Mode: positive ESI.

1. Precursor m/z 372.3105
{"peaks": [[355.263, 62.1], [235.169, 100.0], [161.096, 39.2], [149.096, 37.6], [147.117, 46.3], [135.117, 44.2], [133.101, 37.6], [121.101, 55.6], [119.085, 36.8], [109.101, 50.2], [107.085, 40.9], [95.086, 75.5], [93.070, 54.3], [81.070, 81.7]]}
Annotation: Composition C21H42NO4+; not identified further. Confidence 0.99. Elutes at 309 s.
Fragment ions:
  81.070 = C6H9+
  93.070 = C7H9+
  95.086 = C7H11+
  107.085 = C8H11+
  109.101 = C8H13+
  119.085 = C9H11+
  135.117 = C10H15+
  147.117 = C11H15+
  149.096 = C10H13O+
  161.096 = C11H13O+

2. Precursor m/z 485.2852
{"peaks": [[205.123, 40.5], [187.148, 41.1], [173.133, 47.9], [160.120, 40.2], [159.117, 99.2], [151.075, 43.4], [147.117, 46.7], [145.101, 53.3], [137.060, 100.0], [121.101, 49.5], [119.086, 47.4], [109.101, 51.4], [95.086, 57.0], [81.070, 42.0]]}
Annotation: Small ions: 173.133 C13H17+, 159.117 C12H15+, 147.117 C11H15+, 145.101 C11H13+, 119.086 C9H11+, 109.101 C8H13+, 95.086 C7H11+, 81.070 C6H9+. Tentative formulas, best first: C22H46O9P+, score 0.21; C24H41N2O8+, score 0.17. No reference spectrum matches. Elutes at 279 s.

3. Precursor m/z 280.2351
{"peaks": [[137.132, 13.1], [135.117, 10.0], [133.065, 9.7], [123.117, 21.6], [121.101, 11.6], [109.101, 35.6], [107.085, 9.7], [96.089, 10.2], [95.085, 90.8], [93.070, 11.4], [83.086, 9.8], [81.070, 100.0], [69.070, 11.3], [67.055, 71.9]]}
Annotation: Composition C18H31O2+; not identified further. Likely class: Fatty Acyls. The selected precursor is its M+1 isotope peak. Confidence 0.98. Elutes at 306 s.

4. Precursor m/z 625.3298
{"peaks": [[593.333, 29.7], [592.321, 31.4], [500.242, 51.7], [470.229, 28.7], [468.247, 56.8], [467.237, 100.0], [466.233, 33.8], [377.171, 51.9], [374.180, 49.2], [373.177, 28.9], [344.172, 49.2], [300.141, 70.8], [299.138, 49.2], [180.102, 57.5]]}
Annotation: Formula: undetermined. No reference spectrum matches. Elutes at 193 s.

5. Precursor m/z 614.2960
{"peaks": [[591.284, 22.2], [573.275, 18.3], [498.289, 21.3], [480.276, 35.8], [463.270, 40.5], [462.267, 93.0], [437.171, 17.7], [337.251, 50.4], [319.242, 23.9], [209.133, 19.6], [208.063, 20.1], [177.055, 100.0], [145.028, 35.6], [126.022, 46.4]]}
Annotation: Formula: undetermined. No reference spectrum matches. Elutes at 241 s.

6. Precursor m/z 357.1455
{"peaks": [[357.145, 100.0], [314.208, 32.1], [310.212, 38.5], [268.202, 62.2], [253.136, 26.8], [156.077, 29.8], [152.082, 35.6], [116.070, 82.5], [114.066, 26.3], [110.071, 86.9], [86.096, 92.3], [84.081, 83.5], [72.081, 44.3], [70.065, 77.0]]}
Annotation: Small ions: 116.070 C5H10NO2+, 86.096 C5H12N+, 84.081 C5H10N+, 72.081 C4H10N+, 70.065 C4H8N+. Formula: undetermined. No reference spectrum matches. Elutes at 116 s.

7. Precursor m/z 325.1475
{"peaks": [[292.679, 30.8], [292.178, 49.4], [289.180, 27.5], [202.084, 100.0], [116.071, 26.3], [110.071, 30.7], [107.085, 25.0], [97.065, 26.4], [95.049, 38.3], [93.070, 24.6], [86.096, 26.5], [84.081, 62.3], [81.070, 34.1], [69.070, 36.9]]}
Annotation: Small ions: 116.071 C5H10NO2+, 107.085 C8H11+, 93.070 C7H9+, 86.096 C5H12N+, 84.081 C5H10N+, 81.070 C6H9+, 69.070 C5H9+. Formula: undetermined. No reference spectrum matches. Elutes at 161 s.

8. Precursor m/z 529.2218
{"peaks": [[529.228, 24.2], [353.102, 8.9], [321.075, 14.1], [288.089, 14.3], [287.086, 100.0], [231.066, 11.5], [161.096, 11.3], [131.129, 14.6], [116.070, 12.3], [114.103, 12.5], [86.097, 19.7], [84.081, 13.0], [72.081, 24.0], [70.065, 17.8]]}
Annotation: Small ions: 131.129 C5H15N4+, 116.070 C5H10NO2+, 86.097 C5H12N+, 84.081 C5H10N+, 72.081 C4H10N+, 70.065 C4H8N+. Formula: undetermined. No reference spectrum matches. Elutes at 137 s.

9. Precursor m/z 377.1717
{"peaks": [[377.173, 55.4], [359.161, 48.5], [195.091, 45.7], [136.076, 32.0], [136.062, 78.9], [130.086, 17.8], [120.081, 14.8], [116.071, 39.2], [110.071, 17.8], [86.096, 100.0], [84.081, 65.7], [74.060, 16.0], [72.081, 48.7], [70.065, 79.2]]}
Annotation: Best ion formula, uncertain: C19H25N2O6+. Another ion of the same compound would help confirm this. Confidence 0.52. Elutes at 108 s.
Fragment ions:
  70.065 = C4H8N+
  72.081 = C4H10N+
  74.060 = C3H8NO+
  84.081 = C5H10N+
  86.096 = C5H12N+
  116.071 = C5H10NO2+
  120.081 = C8H10N+
  130.086 = C6H12NO2+
  136.076 = C8H10NO+
  195.091 = C13H11N2+
  359.161 = C19H23N2O5+
  377.173 = precursor

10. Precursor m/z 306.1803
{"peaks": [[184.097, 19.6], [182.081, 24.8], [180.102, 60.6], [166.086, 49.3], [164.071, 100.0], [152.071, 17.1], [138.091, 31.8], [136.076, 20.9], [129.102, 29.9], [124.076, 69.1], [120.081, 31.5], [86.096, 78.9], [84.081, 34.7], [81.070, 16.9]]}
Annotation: Small ions: 120.081 C8H10N+, 86.096 C5H12N+, 84.081 C5H10N+, 81.070 C6H9+. Tentative formulas, best first: C16H24N3O3+, score 0.37. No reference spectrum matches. Elutes at 154 s.

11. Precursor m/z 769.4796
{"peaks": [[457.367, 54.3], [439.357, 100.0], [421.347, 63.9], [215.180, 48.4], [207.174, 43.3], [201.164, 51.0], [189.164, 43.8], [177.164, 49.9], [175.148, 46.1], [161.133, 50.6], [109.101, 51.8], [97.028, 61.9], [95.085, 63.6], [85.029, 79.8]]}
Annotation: Small ions: 161.133 C12H17+, 109.101 C8H13+, 95.085 C7H11+, 85.029 C4H5O2+. Formula: undetermined. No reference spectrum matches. Elutes at 249 s.

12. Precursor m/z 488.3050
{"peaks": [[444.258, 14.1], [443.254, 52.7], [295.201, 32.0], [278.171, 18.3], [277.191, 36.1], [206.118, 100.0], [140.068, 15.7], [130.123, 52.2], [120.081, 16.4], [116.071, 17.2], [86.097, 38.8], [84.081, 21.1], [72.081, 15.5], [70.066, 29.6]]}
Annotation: Small ions: 120.081 C8H10N+, 116.071 C5H10NO2+, 86.097 C5H12N+, 84.081 C5H10N+, 72.081 C4H10N+, 70.066 C4H8N+. Formula: undetermined. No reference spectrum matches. Elutes at 168 s.

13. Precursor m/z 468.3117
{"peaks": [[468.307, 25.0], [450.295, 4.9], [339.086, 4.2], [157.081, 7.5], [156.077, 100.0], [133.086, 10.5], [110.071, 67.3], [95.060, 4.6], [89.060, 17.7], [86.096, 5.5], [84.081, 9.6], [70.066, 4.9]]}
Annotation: Small ions: 89.060 C4H9O2+, 86.096 C5H12N+, 84.081 C5H10N+. Formula: undetermined. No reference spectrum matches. Elutes at 175 s.

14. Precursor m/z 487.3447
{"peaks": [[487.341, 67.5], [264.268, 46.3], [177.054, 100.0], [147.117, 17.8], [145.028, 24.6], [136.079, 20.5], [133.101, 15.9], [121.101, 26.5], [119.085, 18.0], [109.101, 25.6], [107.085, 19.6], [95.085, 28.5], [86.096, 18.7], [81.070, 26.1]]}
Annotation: Small ions: 147.117 C11H15+, 119.085 C9H11+, 109.101 C8H13+, 107.085 C8H11+, 95.085 C7H11+, 86.096 C5H12N+, 81.070 C6H9+. Formula: undetermined. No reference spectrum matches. Elutes at 306 s.

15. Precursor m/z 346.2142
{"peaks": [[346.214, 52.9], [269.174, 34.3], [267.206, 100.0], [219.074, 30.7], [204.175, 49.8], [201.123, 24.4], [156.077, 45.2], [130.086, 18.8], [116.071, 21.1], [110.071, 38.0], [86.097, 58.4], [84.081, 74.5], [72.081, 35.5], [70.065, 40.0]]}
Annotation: Small ions: 116.071 C5H10NO2+, 86.097 C5H12N+, 84.081 C5H10N+, 72.081 C4H10N+, 70.065 C4H8N+. Tentative formulas, best first: C19H28N3O3+, score 0.17; C16H32N3O3S+, score 0.08. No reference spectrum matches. Elutes at 116 s.

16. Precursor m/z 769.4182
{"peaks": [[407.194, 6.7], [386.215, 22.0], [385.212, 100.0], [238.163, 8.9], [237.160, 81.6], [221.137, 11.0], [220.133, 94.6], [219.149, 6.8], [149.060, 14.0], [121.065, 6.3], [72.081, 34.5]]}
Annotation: Best ion formula, uncertain: C44H57N4O8+. Confidence 0.80. Elutes at 179 s.
Fragment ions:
  72.081 = C4H10N+
  121.065 = C8H9O+
  149.060 = C9H9O2+
  219.149 = C13H19N2O+
  220.133 = C13H18NO2+
  237.160 = C13H21N2O2+
  385.212 = C22H29N2O4+

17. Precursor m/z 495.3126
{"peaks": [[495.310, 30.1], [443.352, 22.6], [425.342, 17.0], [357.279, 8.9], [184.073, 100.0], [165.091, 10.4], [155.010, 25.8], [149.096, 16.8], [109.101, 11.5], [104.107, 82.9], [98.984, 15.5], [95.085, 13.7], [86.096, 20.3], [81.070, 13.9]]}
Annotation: Small ions: 109.101 C8H13+, 104.107 C5H14NO+, 95.085 C7H11+, 86.096 C5H12N+, 81.070 C6H9+. Formula: undetermined. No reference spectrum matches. Elutes at 299 s.

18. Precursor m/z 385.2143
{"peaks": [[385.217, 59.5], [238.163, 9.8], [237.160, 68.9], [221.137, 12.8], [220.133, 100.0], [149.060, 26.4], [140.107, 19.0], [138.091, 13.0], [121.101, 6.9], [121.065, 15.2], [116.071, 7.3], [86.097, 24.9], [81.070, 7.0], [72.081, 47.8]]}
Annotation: Small ions: 116.071 C5H10NO2+, 86.097 C5H12N+, 81.070 C6H9+, 72.081 C4H10N+. Tentative formulas, best first: C19H33N2O4S+, score 0.25. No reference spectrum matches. Elutes at 184 s.

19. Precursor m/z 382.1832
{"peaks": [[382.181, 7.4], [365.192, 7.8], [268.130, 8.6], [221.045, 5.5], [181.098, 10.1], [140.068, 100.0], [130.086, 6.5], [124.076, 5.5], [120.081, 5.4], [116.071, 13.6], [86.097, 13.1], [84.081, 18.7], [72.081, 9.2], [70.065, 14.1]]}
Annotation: Small ions: 120.081 C8H10N+, 116.071 C5H10NO2+, 86.097 C5H12N+, 84.081 C5H10N+, 72.081 C4H10N+, 70.065 C4H8N+. Formula: undetermined. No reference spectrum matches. Elutes at 138 s.

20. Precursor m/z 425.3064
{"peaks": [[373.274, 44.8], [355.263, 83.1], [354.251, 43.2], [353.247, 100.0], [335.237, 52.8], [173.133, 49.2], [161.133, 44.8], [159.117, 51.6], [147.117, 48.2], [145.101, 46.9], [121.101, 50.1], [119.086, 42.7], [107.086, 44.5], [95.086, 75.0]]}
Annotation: Best ion formula, uncertain: C28H41O3+. Confidence 0.74. Elutes at 239 s.
Fragment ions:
  95.086 = C7H11+
  107.086 = C8H11+
  119.086 = C9H11+
  145.101 = C11H13+
  147.117 = C11H15+
  159.117 = C12H15+
  161.133 = C12H17+
  173.133 = C13H17+
  335.237 = C24H31O+
  353.247 = C24H33O2+
  355.263 = C24H35O2+
  373.274 = C24H37O3+
Chance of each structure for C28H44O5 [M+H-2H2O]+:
  CC(CCC(=O)OCC=CCO)C1CCC2C3CC(=O)C4CC(O)CCC4(C)C3CCC12C: 0.13
  CC(CCC(=O)OCC#CCO)C1CCC2C3C(O)CC4CC(O)CCC4(C)C3CCC12C (in silico): 0.03
  none of these: 0.84

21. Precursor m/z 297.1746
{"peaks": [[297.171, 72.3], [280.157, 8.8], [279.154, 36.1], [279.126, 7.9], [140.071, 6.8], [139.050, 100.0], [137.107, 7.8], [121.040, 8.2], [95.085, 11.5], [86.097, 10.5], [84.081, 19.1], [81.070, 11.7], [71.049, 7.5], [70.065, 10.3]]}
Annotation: Small ions: 137.107 C8H13N2+, 95.085 C7H11+, 86.097 C5H12N+, 84.081 C5H10N+, 81.070 C6H9+, 71.049 C4H7O+, 70.065 C4H8N+. Formula: undetermined. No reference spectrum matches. Elutes at 140 s.

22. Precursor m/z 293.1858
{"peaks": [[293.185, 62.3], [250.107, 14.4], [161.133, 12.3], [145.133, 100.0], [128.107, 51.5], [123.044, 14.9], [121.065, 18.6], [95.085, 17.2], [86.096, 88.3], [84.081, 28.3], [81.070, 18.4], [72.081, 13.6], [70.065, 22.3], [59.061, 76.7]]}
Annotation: Best ion formula, uncertain: C16H25N2O3+. Confidence 0.53. Elutes at 143 s.
Fragment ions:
  59.061 = C2H7N2+
  70.065 = C4H8N+
  72.081 = C4H10N+
  81.070 = C6H9+
  84.081 = C5H10N+
  86.096 = C5H12N+
  95.085 = C7H11+
  121.065 = C8H9O+
  123.044 = C7H7O2+
  128.107 = C7H14NO+
  145.133 = C7H17N2O+
  161.133 = C12H17+
  293.185 = precursor

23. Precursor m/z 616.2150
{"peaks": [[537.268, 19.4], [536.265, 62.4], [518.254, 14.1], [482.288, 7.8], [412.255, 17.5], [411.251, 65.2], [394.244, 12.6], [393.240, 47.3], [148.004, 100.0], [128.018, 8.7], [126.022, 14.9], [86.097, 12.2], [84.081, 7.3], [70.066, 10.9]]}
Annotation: Small ions: 86.097 C5H12N+, 84.081 C5H10N+, 70.066 C4H8N+. Formula: undetermined. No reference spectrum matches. Elutes at 181 s.

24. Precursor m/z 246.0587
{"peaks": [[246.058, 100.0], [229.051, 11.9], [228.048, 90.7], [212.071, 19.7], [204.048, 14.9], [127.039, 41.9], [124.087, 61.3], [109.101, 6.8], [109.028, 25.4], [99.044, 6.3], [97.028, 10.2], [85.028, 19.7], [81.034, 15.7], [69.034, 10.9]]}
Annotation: Ion C13H12NO2S+, likely [M+H]+ of C13H11NO2S; structure open. Confidence 0.80. Elutes at 200 s.
Fragment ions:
  69.034 = C4H5O+
  81.034 = C5H5O+
  85.028 = C4H5O2+
  97.028 = C5H5O2+
  99.044 = C5H7O2+
  109.028 = C6H5O2+
  204.048 = C11H10NOS+
  212.071 = C13H10NO2+
  228.048 = C13H10NOS+
  246.058 = precursor

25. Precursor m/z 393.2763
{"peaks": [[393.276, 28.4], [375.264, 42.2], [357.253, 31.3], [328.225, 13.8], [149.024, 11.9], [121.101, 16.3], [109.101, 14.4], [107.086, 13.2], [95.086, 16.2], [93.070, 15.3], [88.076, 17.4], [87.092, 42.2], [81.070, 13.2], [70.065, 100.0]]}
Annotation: Ion C22H37N2O4+, likely [M+H]+ of C22H36N2O4; structure open. Confidence 0.83. Elutes at 215 s.
Fragment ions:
  70.065 = C4H8N+
  81.070 = C6H9+
  87.092 = C4H11N2+
  88.076 = C4H10NO+
  93.070 = C7H9+
  95.086 = C7H11+
  107.086 = C8H11+
  109.101 = C8H13+
  149.024 = C8H5O3+
  328.225 = C21H30NO2+
  357.253 = C22H33N2O2+
  375.264 = C22H35N2O3+
  393.276 = precursor

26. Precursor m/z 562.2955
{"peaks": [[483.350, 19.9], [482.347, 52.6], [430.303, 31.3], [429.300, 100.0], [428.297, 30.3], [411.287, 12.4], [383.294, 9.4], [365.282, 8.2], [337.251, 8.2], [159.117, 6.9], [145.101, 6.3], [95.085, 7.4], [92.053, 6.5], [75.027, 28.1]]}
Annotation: Small ions: 159.117 C12H15+, 145.101 C11H13+, 95.085 C7H11+. Formula: undetermined. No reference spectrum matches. Elutes at 233 s.

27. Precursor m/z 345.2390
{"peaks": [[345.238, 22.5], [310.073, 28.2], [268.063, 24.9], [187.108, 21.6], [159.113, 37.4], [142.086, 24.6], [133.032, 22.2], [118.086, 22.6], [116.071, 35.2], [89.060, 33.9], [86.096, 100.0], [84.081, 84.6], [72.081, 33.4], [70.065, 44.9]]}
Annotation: Small ions: 118.086 C5H12NO2+, 116.071 C5H10NO2+, 89.060 C4H9O2+, 86.096 C5H12N+, 84.081 C5H10N+, 72.081 C4H10N+, 70.065 C4H8N+. Formula: undetermined. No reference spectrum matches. Elutes at 107 s.

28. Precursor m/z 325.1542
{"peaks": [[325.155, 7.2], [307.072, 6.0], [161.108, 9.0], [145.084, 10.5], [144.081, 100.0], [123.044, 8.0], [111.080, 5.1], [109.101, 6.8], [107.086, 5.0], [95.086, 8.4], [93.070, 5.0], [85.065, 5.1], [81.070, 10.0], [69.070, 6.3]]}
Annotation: Ion C19H21N2O3+, likely [M+H]+ of C19H20N2O3; structure open. Likely class: Indoles and derivatives. Confidence 0.87. Elutes at 200 s.
Fragment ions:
  69.070 = C5H9+
  81.070 = C6H9+
  85.065 = C5H9O+
  93.070 = C7H9+
  95.086 = C7H11+
  107.086 = C8H11+
  109.101 = C8H13+
  111.080 = C7H11O+
  123.044 = C7H7O2+
  144.081 = C10H10N+
  161.108 = C10H13N2+
  325.155 = precursor
Chance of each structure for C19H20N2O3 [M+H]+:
  O=C(CCc1ccc(O)c(O)c1)NCCc1c[nH]c2ccccc12 (in silico): 0.21
  none of these: 0.79

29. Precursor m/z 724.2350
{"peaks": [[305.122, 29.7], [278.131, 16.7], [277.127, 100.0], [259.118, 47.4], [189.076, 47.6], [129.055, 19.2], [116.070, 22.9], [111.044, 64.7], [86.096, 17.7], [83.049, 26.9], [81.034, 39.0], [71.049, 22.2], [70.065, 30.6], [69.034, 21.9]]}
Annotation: Small ions: 116.070 C5H10NO2+, 86.096 C5H12N+, 71.049 C4H7O+, 70.065 C4H8N+, 69.034 C4H5O+. Tentative formulas, best first: C22H46NO25+, score 0.10. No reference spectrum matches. Elutes at 146 s.

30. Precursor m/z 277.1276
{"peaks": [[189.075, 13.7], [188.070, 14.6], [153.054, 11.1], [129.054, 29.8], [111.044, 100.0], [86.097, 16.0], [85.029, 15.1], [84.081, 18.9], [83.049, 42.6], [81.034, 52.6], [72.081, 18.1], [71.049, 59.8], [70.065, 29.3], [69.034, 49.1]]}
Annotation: Small ions: 86.097 C5H12N+, 85.029 C4H5O2+, 84.081 C5H10N+, 72.081 C4H10N+, 70.065 C4H8N+, 69.034 C4H5O+. Formula: undetermined. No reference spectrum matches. Elutes at 107 s.

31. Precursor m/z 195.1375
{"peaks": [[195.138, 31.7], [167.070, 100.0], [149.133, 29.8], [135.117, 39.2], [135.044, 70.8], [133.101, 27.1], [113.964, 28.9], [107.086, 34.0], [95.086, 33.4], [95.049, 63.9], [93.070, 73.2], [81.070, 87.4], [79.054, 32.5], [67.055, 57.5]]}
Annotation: Composition C12H19O2+; not identified further. Confidence 1.00. Elutes at 294 s.
Fragment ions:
  67.055 = C5H7+
  79.054 = C6H7+
  81.070 = C6H9+
  93.070 = C7H9+
  95.049 = C6H7O+
  95.086 = C7H11+
  107.086 = C8H11+
  135.117 = C10H15+
  149.133 = C11H17+
  195.138 = precursor

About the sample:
Species: Mus musculus
Mass spectrometer: Q Exactive
Preparation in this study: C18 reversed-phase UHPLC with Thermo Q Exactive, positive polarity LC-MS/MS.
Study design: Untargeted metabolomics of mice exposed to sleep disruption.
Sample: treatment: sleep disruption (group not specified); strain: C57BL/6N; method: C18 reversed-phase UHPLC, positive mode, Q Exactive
Title: ONR MouseStudy
